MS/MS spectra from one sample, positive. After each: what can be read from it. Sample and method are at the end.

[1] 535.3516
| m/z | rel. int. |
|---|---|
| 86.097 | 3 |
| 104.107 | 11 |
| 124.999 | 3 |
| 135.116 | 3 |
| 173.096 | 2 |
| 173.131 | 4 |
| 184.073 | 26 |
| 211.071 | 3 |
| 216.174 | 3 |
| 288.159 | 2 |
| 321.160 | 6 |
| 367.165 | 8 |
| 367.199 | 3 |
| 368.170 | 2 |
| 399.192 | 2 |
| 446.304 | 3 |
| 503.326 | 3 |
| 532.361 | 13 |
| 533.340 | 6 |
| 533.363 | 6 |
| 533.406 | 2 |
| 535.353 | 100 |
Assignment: Neutral losses: CH4O to 503.326. Fragments with one fitting formula: 104.107 C5H14NO+, 86.097 C5H12N+. No confident formula. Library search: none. tR 11.5 min.

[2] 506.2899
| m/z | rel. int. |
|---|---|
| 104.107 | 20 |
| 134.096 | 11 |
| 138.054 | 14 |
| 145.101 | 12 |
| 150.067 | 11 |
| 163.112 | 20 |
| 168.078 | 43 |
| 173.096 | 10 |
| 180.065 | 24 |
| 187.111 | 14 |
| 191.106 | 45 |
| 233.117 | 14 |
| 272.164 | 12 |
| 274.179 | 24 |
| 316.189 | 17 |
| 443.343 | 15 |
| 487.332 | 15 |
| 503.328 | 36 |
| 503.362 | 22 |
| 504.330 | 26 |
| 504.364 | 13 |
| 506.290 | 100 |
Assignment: Fragments with one fitting formula: 163.112 C11H15O+, 145.101 C11H13+, 134.096 C9H12N+, 104.107 C5H14NO+. No confident formula. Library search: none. tR 11.6 min.

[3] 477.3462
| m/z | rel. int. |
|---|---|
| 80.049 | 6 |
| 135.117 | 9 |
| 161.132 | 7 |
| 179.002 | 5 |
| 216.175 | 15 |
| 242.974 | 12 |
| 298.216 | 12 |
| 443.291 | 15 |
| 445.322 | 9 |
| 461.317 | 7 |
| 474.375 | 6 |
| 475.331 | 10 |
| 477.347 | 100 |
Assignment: Ion formula probably C31H45N2O2+. tR 11.6 min.
Peak assignments: m/z 80.049 C5H6N+; m/z 161.132 C12H17+; m/z 216.175 C15H22N+; m/z 298.216 C20H28NO+ (loss of C11H17NO); m/z 445.322 C30H41N2O+ (loss of CH4O); m/z 461.317 C30H41N2O2+ (loss of CH4); m/z 477.347 C31H45N2O2+ precursor

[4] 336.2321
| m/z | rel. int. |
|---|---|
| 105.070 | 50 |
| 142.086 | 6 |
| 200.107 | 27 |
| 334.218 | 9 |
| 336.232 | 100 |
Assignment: Ion C23H30NO+, likely [M+H]+ of C23H29NO; structure open. tR 11.6 min.
Peak assignments: m/z 105.070 C8H9+; m/z 200.107 C13H14NO+ (loss of C10H16); m/z 336.232 C23H30NO+ precursor

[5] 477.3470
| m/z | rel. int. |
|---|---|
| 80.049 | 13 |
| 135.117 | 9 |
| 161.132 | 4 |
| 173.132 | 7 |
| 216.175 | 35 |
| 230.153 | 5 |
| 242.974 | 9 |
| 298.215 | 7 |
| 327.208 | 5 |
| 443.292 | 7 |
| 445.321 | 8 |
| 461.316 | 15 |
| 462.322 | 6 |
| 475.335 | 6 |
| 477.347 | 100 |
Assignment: Ion formula probably C31H45N2O2+. tR 11.6 min.
Peak assignments: m/z 80.049 C5H6N+; m/z 161.132 C12H17+; m/z 173.132 C13H17+; m/z 216.175 C15H22N+; m/z 230.153 C15H20NO+; m/z 298.215 C20H28NO+ (loss of C11H17NO); m/z 327.208 C20H27N2O2+ (loss of C11H18); m/z 445.321 C30H41N2O+ (loss of CH4O); m/z 461.316 C30H41N2O2+ (loss of CH4); m/z 477.347 C31H45N2O2+ precursor

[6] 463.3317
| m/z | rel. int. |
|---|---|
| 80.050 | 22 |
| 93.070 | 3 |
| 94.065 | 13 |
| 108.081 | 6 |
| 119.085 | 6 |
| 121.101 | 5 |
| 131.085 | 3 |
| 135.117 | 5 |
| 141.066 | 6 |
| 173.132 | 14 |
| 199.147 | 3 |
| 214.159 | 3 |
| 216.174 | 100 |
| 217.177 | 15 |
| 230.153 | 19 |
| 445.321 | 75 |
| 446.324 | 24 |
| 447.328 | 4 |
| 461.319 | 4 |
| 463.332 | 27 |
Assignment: Ion C30H43N2O2+, likely [M+H]+ of C30H42N2O2; structure open. tR 11.6 min.
Peak assignments: m/z 80.050 C5H6N+; m/z 94.065 C6H8N+; m/z 108.081 C7H10N+; m/z 119.085 C9H11+; m/z 141.066 C6H9N2O2+; m/z 173.132 C13H17+; m/z 216.174 C15H22N+; m/z 230.153 C15H20NO+; m/z 445.321 C30H41N2O+ (loss of H2O); m/z 463.332 C30H43N2O2+ precursor
Ranked candidates for C30H42N2O2 [M+H]+: O=Cc1ccc(C(C2CCCC2)C2CC(C3CCC4CCC5(CCCC5)C4N3)C3(O)CN23)cc1, p=0.10; not listed, p=0.90

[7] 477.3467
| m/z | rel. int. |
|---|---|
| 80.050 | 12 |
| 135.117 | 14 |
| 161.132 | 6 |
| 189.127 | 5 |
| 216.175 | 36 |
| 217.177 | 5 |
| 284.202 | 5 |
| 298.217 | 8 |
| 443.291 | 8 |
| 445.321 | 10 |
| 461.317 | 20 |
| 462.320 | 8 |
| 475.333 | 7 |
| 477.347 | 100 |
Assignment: Ion formula probably C31H45N2O2+. tR 11.7 min.
Peak assignments: m/z 80.050 C5H6N+; m/z 161.132 C12H17+; m/z 189.127 C13H17O+; m/z 216.175 C15H22N+; m/z 298.217 C20H28NO+ (loss of C11H17NO); m/z 445.321 C30H41N2O+ (loss of CH4O); m/z 461.317 C30H41N2O2+ (loss of CH4); m/z 477.347 C31H45N2O2+ precursor

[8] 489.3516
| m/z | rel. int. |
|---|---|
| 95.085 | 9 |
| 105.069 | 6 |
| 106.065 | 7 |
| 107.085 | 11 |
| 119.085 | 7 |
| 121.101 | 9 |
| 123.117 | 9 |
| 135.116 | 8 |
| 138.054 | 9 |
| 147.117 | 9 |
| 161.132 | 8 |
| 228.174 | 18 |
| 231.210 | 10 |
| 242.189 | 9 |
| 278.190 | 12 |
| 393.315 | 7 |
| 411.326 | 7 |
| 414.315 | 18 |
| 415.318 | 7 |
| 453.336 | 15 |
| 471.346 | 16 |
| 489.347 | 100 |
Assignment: Fragments with one fitting formula: 147.117 C11H15+, 123.117 C9H15+, 119.085 C9H11+, 107.085 C8H11+, 106.065 C7H8N+, 105.069 C8H9+, 95.085 C7H11+. No confident formula. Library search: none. tR 11.7 min.

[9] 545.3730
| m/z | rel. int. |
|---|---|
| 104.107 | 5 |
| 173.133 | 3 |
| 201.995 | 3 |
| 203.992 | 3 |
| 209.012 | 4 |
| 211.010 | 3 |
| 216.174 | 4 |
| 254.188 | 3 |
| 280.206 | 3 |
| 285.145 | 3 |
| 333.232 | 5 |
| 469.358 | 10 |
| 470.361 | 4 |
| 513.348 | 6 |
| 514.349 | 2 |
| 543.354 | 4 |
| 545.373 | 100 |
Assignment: Neutral losses: CH4O to 513.348. Fragments with one fitting formula: 173.133 C13H17+, 104.107 C5H14NO+. No confident formula. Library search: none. tR 11.7 min.

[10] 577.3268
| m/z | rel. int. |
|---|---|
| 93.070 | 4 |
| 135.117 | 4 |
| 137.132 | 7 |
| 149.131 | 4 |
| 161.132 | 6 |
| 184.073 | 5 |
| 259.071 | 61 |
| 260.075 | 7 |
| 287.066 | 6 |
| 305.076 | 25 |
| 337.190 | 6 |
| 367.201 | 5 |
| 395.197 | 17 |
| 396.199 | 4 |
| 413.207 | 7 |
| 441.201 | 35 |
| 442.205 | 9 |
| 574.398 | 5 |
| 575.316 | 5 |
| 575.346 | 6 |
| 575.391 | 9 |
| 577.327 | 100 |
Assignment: Fragments with one fitting formula: 137.132 C10H17+, 93.070 C7H9+. No confident formula. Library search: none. tR 11.7 min.

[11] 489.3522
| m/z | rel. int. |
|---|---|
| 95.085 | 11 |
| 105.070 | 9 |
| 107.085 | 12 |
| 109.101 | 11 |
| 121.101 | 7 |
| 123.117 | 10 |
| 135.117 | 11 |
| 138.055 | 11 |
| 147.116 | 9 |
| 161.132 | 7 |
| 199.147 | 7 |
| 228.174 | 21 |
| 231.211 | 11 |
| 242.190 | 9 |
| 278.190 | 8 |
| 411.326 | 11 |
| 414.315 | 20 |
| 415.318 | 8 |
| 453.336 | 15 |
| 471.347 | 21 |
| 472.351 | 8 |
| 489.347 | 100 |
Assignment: Fragments with one fitting formula: 161.132 C12H17+, 147.116 C11H15+, 123.117 C9H15+, 109.101 C8H13+, 107.085 C8H11+, 105.070 C8H9+, 95.085 C7H11+. No confident formula. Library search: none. tR 11.7 min.

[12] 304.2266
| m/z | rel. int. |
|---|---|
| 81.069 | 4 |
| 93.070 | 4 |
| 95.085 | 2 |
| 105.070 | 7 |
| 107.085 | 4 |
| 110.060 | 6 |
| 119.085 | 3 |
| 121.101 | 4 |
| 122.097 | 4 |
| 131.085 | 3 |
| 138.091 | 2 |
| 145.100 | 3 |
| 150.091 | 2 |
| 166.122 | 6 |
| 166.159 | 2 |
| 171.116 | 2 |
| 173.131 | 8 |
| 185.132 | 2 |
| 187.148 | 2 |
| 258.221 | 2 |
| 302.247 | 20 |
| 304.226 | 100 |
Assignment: Ion formula C19H30NO2+; adduct and structure open. tR 11.7 min.
Peak assignments: m/z 81.069 C6H9+; m/z 93.070 C7H9+; m/z 95.085 C7H11+; m/z 105.070 C8H9+ (loss of C11H21NO2); m/z 107.085 C8H11+ (loss of C11H19NO2); m/z 110.060 C6H8NO+ (loss of C13H22O); m/z 119.085 C9H11+ (loss of C10H19NO2); m/z 122.097 C8H12N+ (loss of C11H18O2); m/z 131.085 C10H11+ (loss of C9H19NO2); m/z 138.091 C8H12NO+ (loss of C11H18O); m/z 145.100 C11H13+ (loss of C8H17NO2); m/z 150.091 C9H12NO+ (loss of C10H18O); m/z 166.122 C10H16NO+ (loss of C9H14O); m/z 166.159 C11H20N+ (loss of C8H10O2); m/z 171.116 C13H15+ (loss of C6H15NO2); m/z 185.132 C14H17+ (loss of C5H13NO2); m/z 187.148 C14H19+ (loss of C5H11NO2); m/z 258.221 C18H28N+ (loss of CH2O2); m/z 304.226 C19H30NO2+ precursor

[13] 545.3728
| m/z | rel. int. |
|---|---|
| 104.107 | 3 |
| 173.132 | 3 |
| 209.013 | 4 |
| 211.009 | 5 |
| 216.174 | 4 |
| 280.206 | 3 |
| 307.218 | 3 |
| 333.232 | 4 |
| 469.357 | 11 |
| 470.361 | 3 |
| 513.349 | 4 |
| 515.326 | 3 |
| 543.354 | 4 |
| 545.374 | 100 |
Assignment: Neutral losses: CH4O to 513.349. Fragments with one fitting formula: 104.107 C5H14NO+. No confident formula. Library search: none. tR 11.7 min.

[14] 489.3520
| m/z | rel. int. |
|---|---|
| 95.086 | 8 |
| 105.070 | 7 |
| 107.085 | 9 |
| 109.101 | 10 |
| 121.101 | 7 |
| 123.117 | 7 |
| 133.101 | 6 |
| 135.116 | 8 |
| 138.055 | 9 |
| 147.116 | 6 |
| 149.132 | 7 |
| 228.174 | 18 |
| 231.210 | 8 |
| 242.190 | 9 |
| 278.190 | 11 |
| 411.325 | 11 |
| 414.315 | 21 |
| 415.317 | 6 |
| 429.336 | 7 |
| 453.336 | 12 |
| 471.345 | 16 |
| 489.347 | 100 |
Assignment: Fragments with one fitting formula: 149.132 C11H17+, 147.116 C11H15+, 138.055 C7H8NO2+, 133.101 C10H13+, 123.117 C9H15+, 109.101 C8H13+, 107.085 C8H11+, 105.070 C8H9+, 95.086 C7H11+. No confident formula. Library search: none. tR 11.7 min.

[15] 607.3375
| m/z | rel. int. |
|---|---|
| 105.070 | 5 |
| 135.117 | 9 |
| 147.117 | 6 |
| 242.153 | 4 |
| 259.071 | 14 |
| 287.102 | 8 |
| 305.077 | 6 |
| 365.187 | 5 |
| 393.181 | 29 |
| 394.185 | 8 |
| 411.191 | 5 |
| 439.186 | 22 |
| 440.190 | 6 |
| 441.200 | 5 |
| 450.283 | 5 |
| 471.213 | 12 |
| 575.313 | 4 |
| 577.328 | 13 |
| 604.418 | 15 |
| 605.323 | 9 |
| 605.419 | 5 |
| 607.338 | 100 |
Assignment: Neutral losses: CH2O to 577.328, CH4O to 575.313. Fragments with one fitting formula: 147.117 C11H15+, 105.070 C8H9+. No confident formula. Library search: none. tR 11.8 min.

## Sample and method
Organism or sample type: Dysidea (sponge)
Material: frozen sponge tissue
Extract: dichloromethane-methanol (1:1)
Setting: Solomon Islands
Method: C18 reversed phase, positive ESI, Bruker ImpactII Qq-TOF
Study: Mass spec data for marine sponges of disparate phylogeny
